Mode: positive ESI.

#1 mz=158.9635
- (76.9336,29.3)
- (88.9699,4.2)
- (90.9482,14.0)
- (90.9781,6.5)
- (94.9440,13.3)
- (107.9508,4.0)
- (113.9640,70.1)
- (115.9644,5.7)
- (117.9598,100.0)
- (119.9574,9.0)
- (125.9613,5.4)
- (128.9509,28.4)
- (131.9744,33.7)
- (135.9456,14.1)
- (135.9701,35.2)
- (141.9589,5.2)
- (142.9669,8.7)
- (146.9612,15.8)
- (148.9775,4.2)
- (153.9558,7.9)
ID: Reads as inorganic or metal-containing ion. (p = 0.80). Observed at 469 s.

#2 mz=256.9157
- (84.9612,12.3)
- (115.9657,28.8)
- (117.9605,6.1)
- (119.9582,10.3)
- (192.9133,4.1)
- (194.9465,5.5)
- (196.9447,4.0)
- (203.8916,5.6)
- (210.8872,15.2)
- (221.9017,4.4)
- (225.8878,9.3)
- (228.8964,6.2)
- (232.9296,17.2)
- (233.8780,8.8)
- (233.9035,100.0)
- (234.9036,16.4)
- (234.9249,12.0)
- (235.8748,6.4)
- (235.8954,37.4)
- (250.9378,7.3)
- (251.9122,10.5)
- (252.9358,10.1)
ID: Reads as inorganic or metal-containing ion. (p = 0.80). Observed at 470 s.

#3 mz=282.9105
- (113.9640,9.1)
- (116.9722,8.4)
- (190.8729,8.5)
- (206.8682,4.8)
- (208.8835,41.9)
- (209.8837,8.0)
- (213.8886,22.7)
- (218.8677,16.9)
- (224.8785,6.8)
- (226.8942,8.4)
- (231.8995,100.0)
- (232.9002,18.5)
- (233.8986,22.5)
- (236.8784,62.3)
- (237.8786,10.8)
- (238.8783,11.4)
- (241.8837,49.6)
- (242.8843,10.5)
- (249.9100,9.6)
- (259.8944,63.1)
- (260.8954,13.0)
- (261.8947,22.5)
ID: Reads as inorganic or metal-containing ion. (p = 0.80). Observed at 470 s.

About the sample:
Listed for the study as a whole: Homo sapiens, environmental samples
MS platform: Orbitrap (Q-Exactive)
Study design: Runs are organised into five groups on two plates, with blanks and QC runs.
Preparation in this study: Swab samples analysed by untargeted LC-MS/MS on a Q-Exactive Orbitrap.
Material: swab
